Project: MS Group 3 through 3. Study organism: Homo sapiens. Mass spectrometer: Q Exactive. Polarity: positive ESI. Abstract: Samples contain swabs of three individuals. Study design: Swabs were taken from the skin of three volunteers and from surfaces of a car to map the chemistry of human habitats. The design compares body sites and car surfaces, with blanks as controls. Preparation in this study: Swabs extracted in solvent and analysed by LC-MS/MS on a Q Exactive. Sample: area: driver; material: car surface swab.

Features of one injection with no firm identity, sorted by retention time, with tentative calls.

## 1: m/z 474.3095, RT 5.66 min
strong (>30%): 89.0603 [C4H9O2+] 133.0860 [C6H13O3+] 195.1227 [C8H19O5+] 377.3260 [C21H45O5+]
medium (5-30%): 81.0705 [C6H9+] 85.1017 [C6H13+] 95.0860 [C7H11+] 107.0707 [C4H11O3+] 107.0858 [C8H11+] 109.1016 [C8H13+] 151.0966 [C6H15O4+] 177.1122 [C8H17O4+] 196.1261 331.1928 378.3293
weak (<5%): 90.0636 93.0704 [C7H9+] 97.1017 [C7H13+] 121.1013 [C9H13+] 135.1168 [C10H15+] 147.1168 [C11H15+] 271.2634 [C17H35O2+]
ID: [M+NH4]+ of C21H44O8S; a weak lead is CCCCCCCCCCCCCOCCOCCOCCOCCOS(=O)(=O)O or something close to it. Likely class: Organic sulfuric acids and derivatives.
Structure candidates for C21H44O8S [M+NH4]+, most likely first: CCCCCCCCCCCCCOCCOCCOCCOCCOS(=O)(=O)O (60%); other (40%)

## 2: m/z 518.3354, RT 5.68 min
strong (>30%): 89.0602 [C4H9O2+] 133.0860 [C6H13O3+] 421.3522 [C23H49O6+]
medium (5-30%): 85.1018 [C6H13+] 177.1121 [C8H17O4+] 239.1487 [C10H23O6+] 271.2630 [C17H35O2+] 422.3557
weak (<5%): 81.0705 83.0861 87.0445 90.0635 97.1016 [C7H13+] 111.1172 117.0913 134.0894 151.0964 [C6H15O4+] 195.1225 [C8H19O5+] 240.1524 315.2887 423.3587 447.3450
ID: [M+NH4]+ of C23H48O9S; a weak lead is CCCCCCCCCCCCCOCCOCCOCCOCCOCCOS(=O)(=O)O or something close to it. Likely class: Organic sulfuric acids and derivatives.
Structure candidates for C23H48O9S [M+NH4]+, most likely first: CCCCCCCCCCCCCOCCOCCOCCOCCOCCOS(=O)(=O)O (69%); other (31%)

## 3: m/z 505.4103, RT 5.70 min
strong (>30%): 145.1223 [C8H17O2+]
medium (5-30%): 81.0705 [C6H9+] 89.0602 93.0702 [C7H9+] 95.0859 [C7H11+] 105.0703 [C8H9+] 107.0859 [C8H11+] 109.1015 [C8H13+] 119.0858 [C9H11+] 121.1012 [C9H13+] 125.0965 133.1013 [C10H13+] 146.1257 147.1168 [C11H15+] 447.3459 448.3498 465.3318
weak (<5%): 131.0869 133.0876 135.1185 137.0978 159.1189
ID: Best ion formula, uncertain: C28H57O7+. This ion alone may not settle the call.

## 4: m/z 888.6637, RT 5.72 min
strong (>30%): 99.0809 [C6H11O+] 115.0756 [C6H11O2+] 157.1223 [C9H17O2+]
medium (5-30%): 81.0705 [C6H9+] 87.0446 [C4H7O2+] 89.0603 [C4H9O2+] 97.0653 [C6H9O+] 101.0965 [C6H13O+] 117.0912 [C6H13O2+] 158.1258 175.1328 [C9H19O3+] 215.1641 [C12H23O3+]
weak (<5%): 79.0547 95.0861 97.1024 100.0854 107.0859 133.0860 [C6H13O3+] 159.1379 233.1743 447.3465 [C28H47O4+]
ID: Best ion formula, uncertain: C45H94NO15+. This ion alone may not settle the call.

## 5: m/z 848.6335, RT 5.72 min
strong (>30%): 89.0603 [C4H9O2+] 133.0861 [C6H13O3+]
medium (5-30%): 85.1018 [C6H13+] 87.0446 [C4H7O2+] 117.0913 [C6H13O2+] 177.1122 [C8H17O4+]
weak (<5%): 83.0861 [C6H11+] 90.0635 97.1017 [C7H13+] 107.0708 111.1173 131.0704 [C6H11O3+] 134.0893 161.1176 175.0971 221.1382 285.2787 [C18H37O2+] 329.3044 447.3462 751.5220 848.6406 [C42H90NO15+ precursor]
ID: Likely formula C42H86O15 ([M+NH4]+, ion C42H90NO15+). Likely class: Organooxygen compounds.
Structure candidates for C42H86O15 [M+NH4]+, most likely first: CCCCCCCCCCCCCCOCCOCCOCCOCCOCCOCCOCCOCCOCCOCCOCCOCCOCCOCCO (47%); other (53%)

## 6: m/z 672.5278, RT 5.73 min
strong (>30%): 89.0603 [C4H9O2+] 133.0860 [C6H13O3+]
medium (5-30%): 85.1018 [C6H13+] 87.0446 [C4H7O2+] 117.0913 [C6H13O2+] 177.1121 [C8H17O4+]
weak (<5%): 83.0862 90.0635 97.1017 [C7H13+] 111.1172 131.0704 134.0894 221.1381 283.2630 285.2786 [C18H37O2+] 329.3052 459.2802 655.5002 672.5257 [C34H74NO11+ precursor]
ID: Likely formula C34H70O11 ([M+NH4]+, ion C34H74NO11+). Likely class: Organooxygen compounds.
Structure candidates for C34H70O11 [M+NH4]+, most likely first: CCCCCCCCCCCCCCOCCOCCOCCOCCOCCOCCOCCOCCOCCOCCO (28%); CCCCCCCCCCCCC(C)OCCOCCOCCOCCOCCOCCOCCOCCOCCOCCO (in silico) (5%); other (67%)

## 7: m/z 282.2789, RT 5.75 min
strong (>30%): 81.0705 [C6H9+] 83.0861 [C6H11+] 95.0860 [C7H11+] 97.1016 [C7H13+] 109.1015 [C8H13+] 121.1014 [C9H13+] 135.1169 [C10H15+] 247.2419 [C18H31+] 282.2789 [C18H36NO+ precursor]
medium (5-30%): 85.1017 [C6H13+] 93.0704 [C7H9+] 97.0653 [C6H9O+] 100.0761 [C5H10NO+] 107.0859 [C8H11+] 111.0808 [C7H11O+] 111.1171 [C8H15+] 114.0916 [C6H12NO+] 123.1170 [C9H15+] 125.0963 149.1325 [C11H17+] 163.1480 265.2522 [C18H33O+]
ID: A weak lead: FA 18:1 amide, C18H35NO, [M+H]+.

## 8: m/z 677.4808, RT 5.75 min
strong (>30%): 677.4797 [C34H70NaO11+ precursor]
weak (<5%): 81.0705 [C6H9+] 83.0861 [C6H11+] 85.0766 85.1019 [C6H13+] 87.0446 [C4H7O2+] 89.0603 [C4H9O2+] 93.0704 [C7H9+] 95.0860 [C7H11+] 107.0859 [C8H11+] 109.1015 [C8H13+] 117.0914 [C6H13O2+] 119.0861 [C9H11+] 121.1016 [C9H13+] 125.0964 133.0860 [C6H13O3+] 133.1010 [C10H13+] 137.1326 [C10H17+] 147.1186 159.1172 [C12H15+] 557.4017 [C29H58NaO8+] 598.4900
ID: Likely formula C34H70O11 ([M+Na]+, ion C34H70NaO11+). Likely class: Organooxygen compounds. This ion alone may not settle the call.
